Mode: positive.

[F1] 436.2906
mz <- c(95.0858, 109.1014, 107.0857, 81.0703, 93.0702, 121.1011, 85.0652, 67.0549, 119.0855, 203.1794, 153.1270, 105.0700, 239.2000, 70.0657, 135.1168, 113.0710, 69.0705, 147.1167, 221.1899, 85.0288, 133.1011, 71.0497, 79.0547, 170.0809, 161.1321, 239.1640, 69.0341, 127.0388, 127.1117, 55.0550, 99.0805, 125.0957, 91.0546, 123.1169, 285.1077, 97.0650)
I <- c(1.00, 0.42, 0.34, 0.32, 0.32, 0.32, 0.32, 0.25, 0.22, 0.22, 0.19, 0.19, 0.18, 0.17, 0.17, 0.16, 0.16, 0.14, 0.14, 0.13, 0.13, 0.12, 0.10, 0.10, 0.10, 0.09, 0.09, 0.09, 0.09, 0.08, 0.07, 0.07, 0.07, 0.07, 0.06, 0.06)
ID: Formula candidates: C21H42NO8+, score 0.81. Assuming C21H42NO8+: fragment formulas: 239.2000 C15H27O2+, 239.1640 C14H23O3+, 221.1899 C15H25O+, 203.1794 C15H23+, 170.0809 C8H12NO3+, 161.1321 C12H17+, 153.1270 C10H17O+, 147.1167 C11H15+, 135.1168 C10H15+, 133.1011 C10H13+, 127.1117 C8H15O+, 127.0388 C6H7O3+, 125.0957 C8H13O+, 123.1169 C9H15+, 121.1011 C9H13+, 119.0855 C9H11+, 109.1014 C8H13+, 107.0857 C8H11+, 105.0700 C8H9+, 99.0805 C6H11O+, 97.0650 C6H9O+, 95.0858 C7H11+, 93.0702 C7H9+, 91.0546 C7H7+, 85.0652 C5H9O+, 85.0288 C4H5O2+, 81.0703 C6H9+, 79.0547 C6H7+, 71.0497 C4H7O+, 69.0705 C5H9+, 69.0341 C4H5O+, 67.0549 C5H7+, 55.0550 C4H7+. Collision energy 27.5.

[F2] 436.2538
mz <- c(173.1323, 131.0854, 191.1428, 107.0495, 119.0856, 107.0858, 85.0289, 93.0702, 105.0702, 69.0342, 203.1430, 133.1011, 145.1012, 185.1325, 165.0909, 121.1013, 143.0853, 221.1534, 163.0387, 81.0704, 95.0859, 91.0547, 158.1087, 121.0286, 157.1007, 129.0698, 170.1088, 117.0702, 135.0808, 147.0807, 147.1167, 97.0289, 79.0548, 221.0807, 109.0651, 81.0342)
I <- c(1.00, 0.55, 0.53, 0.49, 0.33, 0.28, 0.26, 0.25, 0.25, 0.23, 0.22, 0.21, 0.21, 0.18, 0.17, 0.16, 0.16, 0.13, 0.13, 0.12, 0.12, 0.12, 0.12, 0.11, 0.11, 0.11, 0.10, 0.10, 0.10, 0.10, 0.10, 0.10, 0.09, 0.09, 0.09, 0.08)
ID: Ion formula probably C20H38NO9+. Confidence 0.61. Collision energy 27.5.
Annotated peaks: 69.0342 C4H5O+ | 79.0548 C6H7+ | 81.0342 C5H5O+ | 81.0704 C6H9+ | 85.0289 C4H5O2+ | 91.0547 C7H7+ | 93.0702 C7H9+ | 95.0859 C7H11+ | 97.0289 C5H5O2+ | 105.0702 C8H9+ | 107.0495 C7H7O+ | 107.0858 C8H11+ | 109.0651 C7H9O+ | 117.0702 C9H9+ | 119.0856 C9H11+ | 121.0286 C7H5O2+ | 121.1013 C9H13+ | 129.0698 C10H9+ | 131.0854 C10H11+ | 133.1011 C10H13+ | 135.0808 C9H11O+ | 143.0853 C11H11+ | 145.1012 C11H13+ | 147.0807 C10H11O+ | 147.1167 C11H15+ | 157.1007 C12H13+ | 158.1087 C12H14+• | 163.0387 C9H7O3+ | 165.0909 C10H13O2+ | 170.1088 C13H14+• | 173.1323 C13H17+ | 185.1325 C14H17+ | 191.1428 C13H19O+ | 203.1430 C14H19O+ | 221.0807 C12H13O4+ | 221.1534 C14H21O2+

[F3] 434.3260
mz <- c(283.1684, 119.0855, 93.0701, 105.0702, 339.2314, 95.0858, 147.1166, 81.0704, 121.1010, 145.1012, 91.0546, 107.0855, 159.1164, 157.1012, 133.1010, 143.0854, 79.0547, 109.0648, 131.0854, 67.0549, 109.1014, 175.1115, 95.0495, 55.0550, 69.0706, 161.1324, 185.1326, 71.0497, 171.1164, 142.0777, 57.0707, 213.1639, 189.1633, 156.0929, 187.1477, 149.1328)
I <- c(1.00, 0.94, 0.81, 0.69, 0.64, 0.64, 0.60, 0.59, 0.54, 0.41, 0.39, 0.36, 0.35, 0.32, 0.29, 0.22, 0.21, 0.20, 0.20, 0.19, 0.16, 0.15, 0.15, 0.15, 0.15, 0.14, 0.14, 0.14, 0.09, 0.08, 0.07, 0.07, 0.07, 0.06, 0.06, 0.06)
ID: Ion formula C26H44NO4+; adduct and structure open. Confidence 0.99. Collision energy 27.5.
Annotated peaks: 55.0550 C4H7+ | 57.0707 C4H9+ | 67.0549 C5H7+ | 69.0706 C5H9+ | 71.0497 C4H7O+ | 79.0547 C6H7+ | 81.0704 C6H9+ | 91.0546 C7H7+ | 93.0701 C7H9+ | 95.0495 C6H7O+ | 95.0858 C7H11+ | 105.0702 C8H9+ | 107.0855 C8H11+ | 109.0648 C7H9O+ | 109.1014 C8H13+ | 119.0855 C9H11+ | 121.1010 C9H13+ | 131.0854 C10H11+ | 133.1010 C10H13+ | 143.0854 C11H11+ | 145.1012 C11H13+ | 147.1166 C11H15+ | 149.1328 C11H17+ | 157.1012 C12H13+ | 159.1164 C12H15+ | 161.1324 C12H17+ | 171.1164 C13H15+ | 175.1115 C12H15O+ | 185.1326 C14H17+ | 187.1477 C14H19+ | 189.1633 C14H21+ | 213.1639 C16H21+ | 339.2314 C23H31O2+ (loss of C3H13NO2)

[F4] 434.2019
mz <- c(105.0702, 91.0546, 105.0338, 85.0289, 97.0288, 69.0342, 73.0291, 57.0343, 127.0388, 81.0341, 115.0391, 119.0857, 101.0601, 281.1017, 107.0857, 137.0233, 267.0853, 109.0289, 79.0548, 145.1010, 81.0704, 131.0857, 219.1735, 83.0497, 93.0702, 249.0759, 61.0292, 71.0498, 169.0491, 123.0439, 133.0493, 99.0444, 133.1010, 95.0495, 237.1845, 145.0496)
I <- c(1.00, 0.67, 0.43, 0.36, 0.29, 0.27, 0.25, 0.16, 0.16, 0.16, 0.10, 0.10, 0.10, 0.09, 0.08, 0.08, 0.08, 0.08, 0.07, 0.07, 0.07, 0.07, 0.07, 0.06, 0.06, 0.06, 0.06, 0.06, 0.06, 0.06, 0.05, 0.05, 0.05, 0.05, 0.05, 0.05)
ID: Tentatively Phenylethanol + Hex-Pen, OCC1(O)COC(OCC2OC(OCCc3ccccc3)C(O)C(O)C2O)C1O or a related isomer (C19H28O10, [M+NH4]+). Confidence 0.55. Collision energy 27.5.
Annotated peaks: 57.0343 C3H5O+ | 61.0292 C2H5O2+ | 69.0342 C4H5O+ | 71.0498 C4H7O+ | 73.0291 C3H5O2+ | 79.0548 C6H7+ | 81.0341 C5H5O+ | 81.0704 C6H9+ | 83.0497 C5H7O+ | 85.0289 C4H5O2+ | 91.0546 C7H7+ | 93.0702 C7H9+ | 95.0495 C6H7O+ | 97.0288 C5H5O2+ | 99.0444 C5H7O2+ | 101.0601 C5H9O2+ | 105.0338 C7H5O+ | 105.0702 C8H9+ | 107.0857 C8H11+ | 109.0289 C6H5O2+ | 115.0391 C5H7O3+ | 119.0857 C9H11+ | 123.0439 C7H7O2+ | 127.0388 C6H7O3+ | 131.0857 C10H11+ | 133.0493 C5H9O4+ | 133.1010 C10H13+ | 137.0233 C7H5O3+ | 145.0496 C6H9O4+ | 145.1010 C11H13+ | 169.0491 C8H9O4+ | 237.1845 C15H25O2+

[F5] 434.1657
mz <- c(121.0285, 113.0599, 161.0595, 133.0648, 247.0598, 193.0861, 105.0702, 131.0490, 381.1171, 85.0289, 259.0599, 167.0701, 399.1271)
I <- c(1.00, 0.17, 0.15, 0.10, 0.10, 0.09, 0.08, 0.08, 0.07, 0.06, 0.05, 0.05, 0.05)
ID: Likely formula C18H24O11 ([M+NH4]+, ion C18H28NO11+). Confidence 0.89. Collision energy 27.5.
Annotated peaks: 85.0289 C4H5O2+ | 105.0702 C8H9+ | 113.0599 C6H9O2+ | 121.0285 C7H5O2+ | 131.0490 C9H7O+ | 133.0648 C9H9O+ | 161.0595 C10H9O2+ | 167.0701 C9H11O3+ | 193.0861 C11H13O3+ | 381.1171 C18H21O9+ (loss of 2 H2O + NH3)

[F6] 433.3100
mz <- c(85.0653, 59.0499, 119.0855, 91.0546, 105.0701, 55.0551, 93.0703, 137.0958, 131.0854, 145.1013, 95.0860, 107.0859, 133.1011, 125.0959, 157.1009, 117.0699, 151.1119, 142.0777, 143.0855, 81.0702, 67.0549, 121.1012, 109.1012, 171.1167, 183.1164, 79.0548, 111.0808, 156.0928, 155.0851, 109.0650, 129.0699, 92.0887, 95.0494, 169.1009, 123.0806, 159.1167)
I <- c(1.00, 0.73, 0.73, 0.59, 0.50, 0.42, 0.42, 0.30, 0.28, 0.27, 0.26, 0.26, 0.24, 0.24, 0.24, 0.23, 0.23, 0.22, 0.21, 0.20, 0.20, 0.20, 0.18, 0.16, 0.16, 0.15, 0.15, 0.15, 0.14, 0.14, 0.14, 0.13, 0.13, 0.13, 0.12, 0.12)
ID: Ion formula probably C30H41O2+. Likely class: Prenol lipids. Confidence 0.81. Collision energy 27.5.
Candidates for C30H42O3 [M+H-H2O]+, with the chance of each: CC(C=CC=C(C)C=CC1=C(C)CC(O)CC1(C)C)=CC=CC=C(C)C=CC(=O)C(C)(C)O 6% | CC(C=CC=C(C)C=CC12OC1(C)CC(O)CC2(C)C)=CC=CC=C(C)C=CC=C(C)CO (in silico) 5% | not listed 89%
Annotated peaks: 55.0551 C4H7+ | 59.0499 C3H7O+ | 67.0549 C5H7+ | 79.0548 C6H7+ | 81.0702 C6H9+ | 85.0653 C5H9O+ | 91.0546 C7H7+ | 93.0703 C7H9+ | 95.0494 C6H7O+ | 95.0860 C7H11+ | 105.0701 C8H9+ | 107.0859 C8H11+ | 109.0650 C7H9O+ | 109.1012 C8H13+ | 111.0808 C7H11O+ | 117.0699 C9H9+ | 119.0855 C9H11+ | 121.1012 C9H13+ | 123.0806 C8H11O+ | 125.0959 C8H13O+ | 129.0699 C10H9+ | 131.0854 C10H11+ | 133.1011 C10H13+ | 137.0958 C9H13O+ | 142.0777 C11H10+• | 143.0855 C11H11+ | 145.1013 C11H13+ | 151.1119 C10H15O+ | 155.0851 C12H11+ | 156.0928 C12H12+• | 157.1009 C12H13+ | 159.1167 C12H15+ | 169.1009 C13H13+ | 171.1167 C13H15+ | 183.1164 C14H15+

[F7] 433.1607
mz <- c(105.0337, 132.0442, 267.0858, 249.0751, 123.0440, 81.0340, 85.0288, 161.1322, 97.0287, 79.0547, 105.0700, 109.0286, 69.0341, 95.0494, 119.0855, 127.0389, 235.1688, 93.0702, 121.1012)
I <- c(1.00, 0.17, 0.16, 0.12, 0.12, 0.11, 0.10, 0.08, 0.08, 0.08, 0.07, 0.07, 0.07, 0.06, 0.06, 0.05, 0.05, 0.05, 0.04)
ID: Formula candidates: C21H25N2O8+, score 0.64. If right, neutral C21H24N2O8, [M+H]+. Assuming C21H25N2O8+: fragments: 267.0858 C13H15O6+, 249.0751 C13H13O5+, 161.1322 C12H17+, 132.0442 C8H6NO+, 127.0389 C6H7O3+, 123.0440 C7H7O2+, 121.1012 C9H13+, 119.0855 C9H11+, 109.0286 C6H5O2+, 105.0700 C8H9+, 105.0337 C7H5O+, 97.0287 C5H5O2+, 95.0494 C6H7O+, 93.0702 C7H9+, 85.0288 C4H5O2+, 81.0340 C5H5O+, 79.0547 C6H7+, 69.0341 C4H5O+. Collision energy 27.5.

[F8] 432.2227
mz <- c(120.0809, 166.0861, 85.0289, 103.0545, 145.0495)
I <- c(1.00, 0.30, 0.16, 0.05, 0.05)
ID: Formula candidates: C20H34NO9+, score 0.86. If right, neutral C20H30O9, [M+NH4]+. Assuming C20H34NO9+: assigned ions: 166.0861 C9H12NO2+, 145.0495 C6H9O4+, 103.0545 C8H7+, 85.0289 C4H5O2+. Collision energy 27.5.

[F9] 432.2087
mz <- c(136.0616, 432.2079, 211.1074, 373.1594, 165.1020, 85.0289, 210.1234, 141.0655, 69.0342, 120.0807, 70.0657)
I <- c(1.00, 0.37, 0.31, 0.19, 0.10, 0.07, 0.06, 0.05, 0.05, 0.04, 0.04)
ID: Formula candidates: C17H30N5O8+, score 0.16. Fragments with one fitting formula: 141.0655 C6H9N2O2+, 136.0616 C5H6N5+, 85.0289 C4H5O2+. Commonly read as 136.0616 (protonated adenine), though other structures fit. Collision energy 27.5.

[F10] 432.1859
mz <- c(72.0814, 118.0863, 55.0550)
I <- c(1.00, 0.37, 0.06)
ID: Formula candidates: C19H30NO10+, score 0.86. Fragments with one fitting formula: 118.0863 C5H12NO2+, 72.0814 C4H10N+. Collision energy 27.5.

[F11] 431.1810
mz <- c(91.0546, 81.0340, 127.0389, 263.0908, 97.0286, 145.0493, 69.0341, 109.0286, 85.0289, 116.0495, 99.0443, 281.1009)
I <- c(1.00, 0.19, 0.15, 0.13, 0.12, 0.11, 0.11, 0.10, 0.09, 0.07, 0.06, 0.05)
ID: Formula candidates: C22H27N2O7+, score 0.68. If right, neutral C22H26N2O7, [M+H]+. Assuming C22H27N2O7+: peaks explained: 263.0908 C14H15O5+, 145.0493 C6H9O4+, 127.0389 C6H7O3+, 116.0495 C8H6N+, 109.0286 C6H5O2+, 99.0443 C5H7O2+, 97.0286 C5H5O2+, 91.0546 C7H7+, 85.0289 C4H5O2+, 81.0340 C5H5O+, 69.0341 C4H5O+. Collision energy 27.5.

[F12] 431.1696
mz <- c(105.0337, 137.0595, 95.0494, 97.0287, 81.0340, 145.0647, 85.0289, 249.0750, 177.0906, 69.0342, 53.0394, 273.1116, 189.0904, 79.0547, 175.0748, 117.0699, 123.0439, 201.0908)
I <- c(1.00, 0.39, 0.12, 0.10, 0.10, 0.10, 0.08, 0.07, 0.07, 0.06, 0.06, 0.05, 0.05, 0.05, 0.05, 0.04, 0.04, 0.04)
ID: Ion formula probably C23H27O8+. Confidence 0.84. Collision energy 27.5.
Annotated peaks: 53.0394 C4H5+ | 69.0342 C4H5O+ | 79.0547 C6H7+ | 81.0340 C5H5O+ | 85.0289 C4H5O2+ | 95.0494 C6H7O+ | 97.0287 C5H5O2+ | 105.0337 C7H5O+ | 117.0699 C9H9+ | 123.0439 C7H7O2+ | 137.0595 C8H9O2+ | 145.0647 C10H9O+ | 175.0748 C11H11O2+ | 177.0906 C11H13O2+ | 189.0904 C12H13O2+ | 201.0908 C13H13O2+ | 273.1116 C16H17O4+

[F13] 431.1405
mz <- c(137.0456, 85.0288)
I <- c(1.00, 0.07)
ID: Ion formula probably C16H23N4O10+. Confidence 0.77. Collision energy 27.5.
Candidates for C16H22N4O10 [M+H]+, with the chance of each: O=c1[nH]cnc2c1ncn2C1OC(CO)C(OC2OC(CO)C(O)C(O)C2O)C1O 8% | O=c1[nH]cnc2c1ncn2C1OC(CO)C(O)C1OC1OC(CO)C(O)C(O)C1O 8% | not listed 84%
Annotated peaks: 85.0288 C4H5O2+

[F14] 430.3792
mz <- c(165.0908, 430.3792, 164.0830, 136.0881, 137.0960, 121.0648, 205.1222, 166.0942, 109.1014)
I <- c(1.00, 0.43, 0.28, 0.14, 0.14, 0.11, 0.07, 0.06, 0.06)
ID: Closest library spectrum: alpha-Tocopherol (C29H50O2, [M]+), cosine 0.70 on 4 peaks; too weak to name it. Fragments with one fitting formula: 137.0960 C9H13O+, 121.0648 C8H9O+, 109.1014 C8H13+. Collision energy 27.5.

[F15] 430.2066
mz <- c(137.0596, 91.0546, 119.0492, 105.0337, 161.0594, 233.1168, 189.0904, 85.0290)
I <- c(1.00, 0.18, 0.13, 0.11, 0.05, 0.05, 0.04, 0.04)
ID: Likely formula C20H28O9 ([M+NH4]+, ion C20H32NO9+). Confidence 0.71. Collision energy 27.5.
Annotated peaks: 85.0290 C4H5O2+ | 91.0546 C7H7+ | 105.0337 C7H5O+ | 119.0492 C8H7O+ | 137.0596 C8H9O2+ | 161.0594 C10H9O2+ | 189.0904 C12H13O2+ | 233.1168 C14H17O3+

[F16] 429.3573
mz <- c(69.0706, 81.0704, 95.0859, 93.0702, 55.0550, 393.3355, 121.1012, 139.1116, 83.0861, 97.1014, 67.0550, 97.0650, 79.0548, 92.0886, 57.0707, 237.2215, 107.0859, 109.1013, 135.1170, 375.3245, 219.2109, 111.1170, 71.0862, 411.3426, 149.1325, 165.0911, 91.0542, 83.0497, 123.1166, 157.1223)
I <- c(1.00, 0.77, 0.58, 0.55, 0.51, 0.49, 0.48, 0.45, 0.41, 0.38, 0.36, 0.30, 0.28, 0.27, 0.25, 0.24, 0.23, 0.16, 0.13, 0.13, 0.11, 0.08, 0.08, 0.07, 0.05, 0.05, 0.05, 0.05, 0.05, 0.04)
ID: A weak lead: MG 22:1;O, C25H48O5, [M+H]+. Confidence 0.59. Collision energy 27.5.
Annotated peaks: 55.0550 C4H7+ | 57.0707 C4H9+ | 67.0550 C5H7+ | 69.0706 C5H9+ | 71.0862 C5H11+ | 79.0548 C6H7+ | 81.0704 C6H9+ | 83.0497 C5H7O+ | 83.0861 C6H11+ | 91.0542 C7H7+ | 93.0702 C7H9+ | 95.0859 C7H11+ | 97.0650 C6H9O+ | 97.1014 C7H13+ | 107.0859 C8H11+ | 109.1013 C8H13+ | 111.1170 C8H15+ | 121.1012 C9H13+ | 123.1166 C9H15+ | 135.1170 C10H15+ | 139.1116 C9H15O+ | 149.1325 C11H17+ | 157.1223 C9H17O2+ | 165.0911 C10H13O2+ | 219.2109 C16H27+ | 237.2215 C16H29O+ | 393.3355 C25H45O3+ (loss of 2 H2O)

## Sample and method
Study organism: Prunus persica
Instrument: Q Exactive
Project: Reference metabolome of Prunus persica, several tissues, redundant spectra removed
